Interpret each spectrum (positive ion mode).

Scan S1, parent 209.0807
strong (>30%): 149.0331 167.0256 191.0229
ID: Ion formula probably C11H13O4+. This scan alone may not settle the call. Much of the strong signal is not assigned to this ion. It comes off at 10.6 min.

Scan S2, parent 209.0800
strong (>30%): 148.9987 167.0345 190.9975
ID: Ion formula probably C11H13O4+. This scan alone may not settle the call. Much of the strong signal is not assigned to this ion. It comes off at 10.0 min.

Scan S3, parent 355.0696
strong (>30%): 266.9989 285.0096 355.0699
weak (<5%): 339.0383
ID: Likely siloxane background ion. It comes off at 10.2 min.

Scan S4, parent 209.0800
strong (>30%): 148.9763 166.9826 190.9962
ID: Ion formula probably C11H13O4+. This scan alone may not settle the call. Much of the strong signal is not assigned to this ion. It comes off at 9.9 min.

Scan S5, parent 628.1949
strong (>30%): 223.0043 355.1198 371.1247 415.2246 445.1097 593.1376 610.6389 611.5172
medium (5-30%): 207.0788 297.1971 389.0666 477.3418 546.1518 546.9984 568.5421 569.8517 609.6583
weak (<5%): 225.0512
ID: Likely siloxane background ion. This scan alone may not settle the call. It comes off at 10.1 min.

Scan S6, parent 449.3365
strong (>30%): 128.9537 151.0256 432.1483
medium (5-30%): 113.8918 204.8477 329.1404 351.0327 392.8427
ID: Ion formula probably C26H45N2O4+. This scan alone may not settle the call. It comes off at 10.6 min.

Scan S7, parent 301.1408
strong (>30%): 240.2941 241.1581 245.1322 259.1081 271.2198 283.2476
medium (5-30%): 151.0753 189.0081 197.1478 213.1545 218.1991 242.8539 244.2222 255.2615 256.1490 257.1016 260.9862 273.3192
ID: Ion formula C16H22NaO4+; adduct and structure open. Another ion of the same compound would help confirm this. It comes off at 10.2 min.

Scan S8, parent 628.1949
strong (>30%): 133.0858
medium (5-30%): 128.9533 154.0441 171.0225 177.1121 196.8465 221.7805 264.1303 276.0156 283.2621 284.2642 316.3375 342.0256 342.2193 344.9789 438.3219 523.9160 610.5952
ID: Likely siloxane background ion. This scan alone may not settle the call. It comes off at 10.1 min.

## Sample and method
Instrument: LTQ Velos ETD
Run type: blank
Method: LC-MS/MS lipidomics, positive mode
Data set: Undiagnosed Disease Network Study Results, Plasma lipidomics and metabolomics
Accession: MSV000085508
